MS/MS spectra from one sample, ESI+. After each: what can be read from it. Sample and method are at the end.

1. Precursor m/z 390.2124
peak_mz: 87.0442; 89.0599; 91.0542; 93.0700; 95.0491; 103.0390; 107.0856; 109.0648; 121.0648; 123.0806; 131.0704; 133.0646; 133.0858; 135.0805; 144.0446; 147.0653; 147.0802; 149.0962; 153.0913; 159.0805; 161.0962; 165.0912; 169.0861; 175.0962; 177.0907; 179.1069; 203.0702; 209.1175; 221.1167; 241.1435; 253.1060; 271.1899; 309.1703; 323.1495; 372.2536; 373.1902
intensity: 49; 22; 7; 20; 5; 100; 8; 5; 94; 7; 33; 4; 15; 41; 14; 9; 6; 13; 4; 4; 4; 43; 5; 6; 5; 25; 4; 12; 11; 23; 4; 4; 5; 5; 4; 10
ion: C4H7O2+; C4H9O2+; C7H7+; C7H9+; C6H7O+; C4H7O3+; C8H11+; C7H9O+; C8H9O+; -; C6H11O3+; C9H9O+; C6H13O3+; C9H11O+; -; C6H11O4+; C10H11O+; C10H13O+; C9H13O2+; C11H11O+; -; C10H13O2+; C9H13O3+; C8H15O4+; C11H13O2+; C11H15O2+; -; C12H17O3+; -; C13H21O4+; -; C15H27O4+; C17H25O5+; C17H23O6+; -; -
ID: Tentatively O=C(O)COCCOCCOCCOCCOCCOc1ccccc1 (C18H28O8, [M+NH4]+). RT 6.8 min.
Candidates for C18H28O8 [M+NH4]+, with the chance of each: 0.53 O=C(O)COCCOCCOCCOCCOCCOc1ccccc1 | 0.47 not listed

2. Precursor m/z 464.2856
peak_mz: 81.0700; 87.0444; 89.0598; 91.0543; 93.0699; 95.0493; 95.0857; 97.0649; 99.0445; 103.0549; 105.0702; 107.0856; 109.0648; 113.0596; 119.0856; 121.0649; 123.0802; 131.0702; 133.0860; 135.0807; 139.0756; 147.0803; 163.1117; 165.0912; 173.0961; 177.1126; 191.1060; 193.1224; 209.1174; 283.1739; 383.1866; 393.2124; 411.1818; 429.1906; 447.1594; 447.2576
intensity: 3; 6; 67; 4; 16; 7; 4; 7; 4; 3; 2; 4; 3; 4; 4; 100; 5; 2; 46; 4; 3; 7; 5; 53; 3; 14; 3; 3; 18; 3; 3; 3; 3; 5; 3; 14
ion: -; C4H7O2+; C4H9O2+; -; C7H9+; C6H7O+; -; C6H9O+; C5H7O2+; -; -; -; -; -; -; C8H9O+; -; -; C6H13O3+; C9H11O+; -; C10H11O+; C11H15O+; C10H13O2+; -; C8H17O4+; -; -; C12H17O3+; -; -; -; -; -; -; -
ID: Tentatively OCCOCCOCCOCCOCCOCCOCCOCCOc1ccccc1 (C22H38O9, [M+NH4]+). Class: Phenol ethers. RT 6.9 min.
Candidates for C22H38O9 [M+NH4]+, with the chance of each: 0.66 OCCOCCOCCOCCOCCOCCOCCOCCOc1ccccc1 | 0.34 not listed

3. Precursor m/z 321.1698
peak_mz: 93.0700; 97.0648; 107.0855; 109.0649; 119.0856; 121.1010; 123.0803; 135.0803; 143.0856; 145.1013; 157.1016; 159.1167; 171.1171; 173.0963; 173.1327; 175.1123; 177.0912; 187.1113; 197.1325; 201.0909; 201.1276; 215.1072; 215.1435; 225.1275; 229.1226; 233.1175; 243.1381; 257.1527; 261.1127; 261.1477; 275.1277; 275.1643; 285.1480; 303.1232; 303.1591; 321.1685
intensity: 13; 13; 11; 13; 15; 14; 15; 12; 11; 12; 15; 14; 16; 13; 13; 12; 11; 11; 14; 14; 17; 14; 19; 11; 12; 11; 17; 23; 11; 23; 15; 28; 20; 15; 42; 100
ion: C7H9+; C6H9O+; C8H11+; C7H9O+; C9H11+; C9H13+; -; C9H11O+; C11H11+; C11H13+; C12H13+; C12H15+; C13H15+; C12H13O+; C13H17+; C12H15O+; C11H13O2+; C13H15O+; C15H17+; C13H13O2+; C14H17O+; C14H15O2+; C15H19O+; C16H17O+; C15H17O2+; C14H17O3+; C16H19O2+; -; C15H17O4+; C16H21O3+; C16H19O4+; C17H23O3+; C18H21O3+; -; C18H23O4+; C18H25O5+ precursor
ID: C18H25O5+; most likely C18H24O5 as [M+H]+. No structure assigned. RT 6.9 min.

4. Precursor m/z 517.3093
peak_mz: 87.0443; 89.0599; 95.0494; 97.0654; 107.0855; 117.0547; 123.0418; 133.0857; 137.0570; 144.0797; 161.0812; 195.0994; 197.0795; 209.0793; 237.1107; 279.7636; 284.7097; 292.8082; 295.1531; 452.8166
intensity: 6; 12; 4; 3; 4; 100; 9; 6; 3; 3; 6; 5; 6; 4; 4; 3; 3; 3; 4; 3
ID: Fragments with one fitting formula: 161.0812 C7H13O4+, 133.0857 C6H13O3+, 117.0547 C5H9O3+, 89.0599 C4H9O2+, 87.0443 C4H7O2+. RT 6.7 min.

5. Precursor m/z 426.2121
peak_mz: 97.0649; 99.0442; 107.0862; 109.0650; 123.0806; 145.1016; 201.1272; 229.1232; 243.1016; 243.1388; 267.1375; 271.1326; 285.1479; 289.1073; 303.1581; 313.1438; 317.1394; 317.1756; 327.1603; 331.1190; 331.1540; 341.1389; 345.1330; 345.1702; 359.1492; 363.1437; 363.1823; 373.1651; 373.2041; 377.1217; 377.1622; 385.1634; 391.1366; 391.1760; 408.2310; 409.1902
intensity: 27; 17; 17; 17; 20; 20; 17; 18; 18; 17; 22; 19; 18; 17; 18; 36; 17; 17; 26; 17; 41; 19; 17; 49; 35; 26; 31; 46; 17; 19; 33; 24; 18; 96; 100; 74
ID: Mass differences fit H2O + NH3 to 391.1760. Fragments with one fitting formula: 145.1016 C11H13+, 109.0650 C7H9O+, 99.0442 C5H7O2+, 97.0649 C6H9O+. RT 6.7 min.

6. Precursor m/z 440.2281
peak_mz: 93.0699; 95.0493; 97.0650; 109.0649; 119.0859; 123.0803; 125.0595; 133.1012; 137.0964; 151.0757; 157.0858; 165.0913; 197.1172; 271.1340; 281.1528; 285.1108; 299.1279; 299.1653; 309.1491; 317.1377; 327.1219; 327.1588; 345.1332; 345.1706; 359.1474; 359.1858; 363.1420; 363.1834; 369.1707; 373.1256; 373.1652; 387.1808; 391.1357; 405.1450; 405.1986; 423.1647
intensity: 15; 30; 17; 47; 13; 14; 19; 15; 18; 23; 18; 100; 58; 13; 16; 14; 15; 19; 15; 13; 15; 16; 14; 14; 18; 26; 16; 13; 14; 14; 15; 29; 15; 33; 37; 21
ion: C7H9+; C6H7O+; C6H9O+; C7H9O+; C9H11+; -; C7H9O2+; C10H13+; C9H13O+; C9H11O2+; C8H13O3+; C10H13O2+; C11H17O3+; -; C19H21O2+; -; -; C19H23O3+; C20H21O3+; -; C19H19O5+; C20H23O4+; C19H21O6+; C20H25O5+; -; C21H27O5+; -; -; C22H25O5+; -; C21H25O6+; C22H27O6+; -; -; -; -
ID: C22H34NO8+; most likely C22H30O8 as [M+NH4]+. No structure assigned. Class: Prenol lipids. RT 6.7 min.
Candidates for C22H30O8 [M+NH4]+, with the chance of each: 0.38 Xerophilusin G, C=C1C(=O)C23C(O)C1CCC2C12COC3(O)C(O)C1C(C)(COC(C)=O)CCC2O | 0.15 Adenolin B, C=C1C(=O)C23CC1CC(O)C2C12COC3(O)C(O)C1C(C)(COC(C)=O)CCC2O | 0.06 C=C1C(=O)C23C(O)C1CCC2C12CCC(O)C(C)(COC(C)=O)C1C(O)C3(O)OC2 | 0.41 not listed

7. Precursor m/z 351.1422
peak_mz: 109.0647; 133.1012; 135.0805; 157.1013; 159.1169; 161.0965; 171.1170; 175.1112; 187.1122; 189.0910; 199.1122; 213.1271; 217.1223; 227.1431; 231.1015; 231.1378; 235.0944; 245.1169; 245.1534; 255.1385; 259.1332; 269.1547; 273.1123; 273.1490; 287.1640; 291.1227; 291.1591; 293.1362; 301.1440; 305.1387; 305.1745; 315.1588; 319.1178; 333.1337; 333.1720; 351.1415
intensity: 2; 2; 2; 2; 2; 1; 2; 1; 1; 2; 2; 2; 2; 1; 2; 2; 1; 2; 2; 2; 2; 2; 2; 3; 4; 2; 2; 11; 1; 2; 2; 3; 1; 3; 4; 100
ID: Likely calcium adduct ion: CaC16H27N2O2S+. RT 6.6 min.

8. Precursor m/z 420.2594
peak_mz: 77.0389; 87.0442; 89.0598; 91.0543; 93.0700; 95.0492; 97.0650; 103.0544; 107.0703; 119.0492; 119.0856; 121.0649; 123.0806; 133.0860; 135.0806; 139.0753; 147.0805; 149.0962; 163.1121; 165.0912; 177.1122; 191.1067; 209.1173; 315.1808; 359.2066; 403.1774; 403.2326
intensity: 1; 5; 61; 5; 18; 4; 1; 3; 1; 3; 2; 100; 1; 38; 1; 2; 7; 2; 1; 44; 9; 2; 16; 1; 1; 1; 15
ion: -; C4H7O2+; C4H9O2+ (piece *CCOCCO); C7H7+; C7H9+; C6H7O+ (piece *Oc1ccccc1); -; -; -; -; -; C8H9O+ (piece *CCOc1ccccc1); -; C6H13O3+ (piece *CCOCCOCCO); -; -; C10H11O+; -; -; C10H13O2+ (piece *CCOCCOc1ccccc1); C8H17O4+ (piece *CCOCCOCCOCCO); -; C12H17O3+ (piece *CCOCCOCCOc1ccccc1); -; -; -; C20H35O8+
ID: [M+NH4]+ of C20H34O8, probably OCCOCCOCCOCCOCCOCCOCCOc1ccccc1. Class: Phenol ethers. RT 6.7 min.
Candidates for C20H34O8 [M+NH4]+, with the chance of each: 0.78 OCCOCCOCCOCCOCCOCCOCCOc1ccccc1 | 0.22 not listed

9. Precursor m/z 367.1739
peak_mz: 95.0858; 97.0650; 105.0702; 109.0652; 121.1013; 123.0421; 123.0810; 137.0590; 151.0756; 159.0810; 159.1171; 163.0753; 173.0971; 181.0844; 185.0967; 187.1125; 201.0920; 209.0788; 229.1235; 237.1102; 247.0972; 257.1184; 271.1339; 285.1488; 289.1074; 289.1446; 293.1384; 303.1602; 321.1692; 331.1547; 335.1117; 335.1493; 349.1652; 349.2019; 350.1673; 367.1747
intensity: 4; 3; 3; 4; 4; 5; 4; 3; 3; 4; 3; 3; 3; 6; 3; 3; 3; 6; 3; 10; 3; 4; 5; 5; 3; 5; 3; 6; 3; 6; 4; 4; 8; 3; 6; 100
ion: C7H11+; C6H9O+; C8H9+; C7H9O+; C9H13+; -; -; C8H9O2+; C9H11O2+; C11H11O+; C12H15+; C10H11O2+; C12H13O+; -; C13H13O+; C13H15O+; C13H13O2+; -; -; -; C14H15O4+; -; C17H19O3+; C18H21O3+; C16H17O5+; -; C16H21O5+; C18H23O4+; C18H25O5+; C19H23O5+; -; C18H23O6+; C19H25O6+; -; -; C19H27O7+ precursor
ID: Tentative composition C19H27O7+. This scan alone may not settle the call. RT 6.8 min.

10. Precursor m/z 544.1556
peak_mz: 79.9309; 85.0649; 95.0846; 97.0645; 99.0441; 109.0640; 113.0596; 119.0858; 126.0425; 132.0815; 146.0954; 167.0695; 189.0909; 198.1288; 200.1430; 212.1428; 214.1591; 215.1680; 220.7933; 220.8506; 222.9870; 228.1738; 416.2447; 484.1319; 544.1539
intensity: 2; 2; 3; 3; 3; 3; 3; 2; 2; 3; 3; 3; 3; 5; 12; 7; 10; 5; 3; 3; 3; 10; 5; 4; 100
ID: Fragments with one fitting formula: 119.0858 C9H11+, 113.0596 C6H9O2+, 99.0441 C5H7O2+, 97.0645 C6H9O+, 85.0649 C5H9O+. RT 6.6 min.

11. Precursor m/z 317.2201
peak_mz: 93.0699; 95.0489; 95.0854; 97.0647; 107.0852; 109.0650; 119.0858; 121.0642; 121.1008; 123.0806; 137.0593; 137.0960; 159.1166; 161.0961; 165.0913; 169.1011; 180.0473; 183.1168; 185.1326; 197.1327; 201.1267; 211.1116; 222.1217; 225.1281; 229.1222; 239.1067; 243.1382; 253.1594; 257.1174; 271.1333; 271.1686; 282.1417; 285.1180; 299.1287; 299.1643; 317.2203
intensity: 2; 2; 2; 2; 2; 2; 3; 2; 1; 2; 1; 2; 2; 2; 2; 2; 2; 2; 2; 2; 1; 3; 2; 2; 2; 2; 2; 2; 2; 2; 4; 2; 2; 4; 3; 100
ion: C7H9+; C6H7O+; C7H11+; C6H9O+; C8H11+; C7H9O+; C9H11+; C8H9O+; C9H13+; -; C8H9O2+; C9H13O+; C12H15+; C11H13O+; C10H13O2+; C13H13+; -; C14H15+; C14H17+; C15H17+; C14H17O+; -; -; -; -; -; -; -; -; -; -; -; -; -; -; C17H30N2NaO2+ precursor
ID: Composition C17H30N2NaO2+; not identified further. This ion alone may not settle the call. RT 6.8 min.

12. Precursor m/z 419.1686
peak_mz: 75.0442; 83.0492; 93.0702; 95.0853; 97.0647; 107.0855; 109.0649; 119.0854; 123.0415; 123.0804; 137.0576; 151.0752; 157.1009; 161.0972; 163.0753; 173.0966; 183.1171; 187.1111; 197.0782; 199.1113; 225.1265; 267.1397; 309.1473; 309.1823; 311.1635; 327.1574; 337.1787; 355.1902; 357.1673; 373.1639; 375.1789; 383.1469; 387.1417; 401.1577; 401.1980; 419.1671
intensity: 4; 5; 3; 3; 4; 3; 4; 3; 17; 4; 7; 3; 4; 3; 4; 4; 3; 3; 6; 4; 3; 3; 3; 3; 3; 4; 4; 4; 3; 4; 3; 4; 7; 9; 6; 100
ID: Mass differences fit H2O to 401.1577, CH4O to 387.1417, 2 H2O to 383.1469, CH2O2 to 373.1639. Fragments with one fitting formula: 157.1009 C12H13+, 119.0854 C9H11+, 109.0649 C7H9O+, 107.0855 C8H11+, 97.0647 C6H9O+, 95.0853 C7H11+, 93.0702 C7H9+, 83.0492 C5H7O+, 75.0442 C3H7O2+. Formula candidates: C20H28NaO8+, score 0.31. RT 6.7 min.

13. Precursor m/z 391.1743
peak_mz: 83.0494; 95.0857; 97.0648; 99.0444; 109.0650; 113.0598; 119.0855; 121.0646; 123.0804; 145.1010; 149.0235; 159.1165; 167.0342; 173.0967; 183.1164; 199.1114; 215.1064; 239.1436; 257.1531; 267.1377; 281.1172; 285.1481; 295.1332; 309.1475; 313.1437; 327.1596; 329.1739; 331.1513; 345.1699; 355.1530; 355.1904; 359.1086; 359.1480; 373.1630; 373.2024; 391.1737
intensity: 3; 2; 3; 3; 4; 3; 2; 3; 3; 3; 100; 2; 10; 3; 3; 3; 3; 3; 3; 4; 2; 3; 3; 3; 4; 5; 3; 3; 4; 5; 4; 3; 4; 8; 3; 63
ion: -; -; -; -; -; -; -; -; -; -; C8H5O3+; -; C8H7O4+; -; -; -; -; -; -; -; -; -; -; -; -; C20H23O4+; -; -; C20H25O5+; -; -; -; C20H23O6+; -; -; C21H27O7+ precursor
ID: C21H27O7+; most likely C21H26O7 as [M+H]+. No structure assigned. RT 6.8 min.

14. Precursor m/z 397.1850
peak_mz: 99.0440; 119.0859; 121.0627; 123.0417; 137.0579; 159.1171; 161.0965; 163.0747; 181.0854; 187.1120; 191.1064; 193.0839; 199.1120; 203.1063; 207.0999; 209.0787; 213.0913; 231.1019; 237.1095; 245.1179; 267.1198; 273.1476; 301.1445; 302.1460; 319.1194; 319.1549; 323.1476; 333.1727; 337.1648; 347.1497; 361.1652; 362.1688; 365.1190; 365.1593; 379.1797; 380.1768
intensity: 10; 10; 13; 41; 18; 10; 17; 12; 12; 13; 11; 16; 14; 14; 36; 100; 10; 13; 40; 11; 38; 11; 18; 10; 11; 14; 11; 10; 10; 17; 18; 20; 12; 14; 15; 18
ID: Mass differences fit CH4O to 365.1593, C2H4O2 to 337.1648. Fragments with one fitting formula: 159.1171 C12H15+, 119.0859 C9H11+, 99.0440 C5H7O2+. RT 6.9 min.

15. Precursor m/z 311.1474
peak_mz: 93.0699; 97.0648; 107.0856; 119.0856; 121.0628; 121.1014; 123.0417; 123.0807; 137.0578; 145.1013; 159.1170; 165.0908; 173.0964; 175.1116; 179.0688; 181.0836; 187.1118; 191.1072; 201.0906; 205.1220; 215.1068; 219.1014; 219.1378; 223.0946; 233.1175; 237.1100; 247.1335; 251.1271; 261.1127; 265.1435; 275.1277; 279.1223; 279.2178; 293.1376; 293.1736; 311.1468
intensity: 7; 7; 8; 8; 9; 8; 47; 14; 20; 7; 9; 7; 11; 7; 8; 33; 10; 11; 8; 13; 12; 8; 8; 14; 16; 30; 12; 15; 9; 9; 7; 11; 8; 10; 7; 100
ion: C7H9+; C6H9O+; C8H11+; C9H11+; C6H10NaO+; C9H13+; C5H8NaO2+; -; C6H10NaO2+; C11H13+; C12H15+; C10H13O2+; C12H13O+; C12H15O+; C8H12NaO3+; C8H14NaO3+; C13H15O+; C12H15O2+; C13H13O2+; C13H17O2+; C14H15O2+; C13H15O3+; C14H19O2+; C10H16NaO4+; C14H17O3+; C11H18NaO4+; -; C14H19O4+; -; -; -; -; -; -; -; C14H24NaO6+ precursor
ID: Tentative composition C14H24NaO6+. This scan alone may not settle the call. RT 6.7 min.

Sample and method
Source given for the study: environmental samples
Mass spectrometer: Q Exactive
Study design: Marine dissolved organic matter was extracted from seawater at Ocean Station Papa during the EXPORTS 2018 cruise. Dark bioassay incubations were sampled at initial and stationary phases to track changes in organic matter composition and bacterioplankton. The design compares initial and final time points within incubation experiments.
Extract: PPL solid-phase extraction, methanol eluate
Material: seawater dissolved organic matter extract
Setting: dark incubation experiment
Study: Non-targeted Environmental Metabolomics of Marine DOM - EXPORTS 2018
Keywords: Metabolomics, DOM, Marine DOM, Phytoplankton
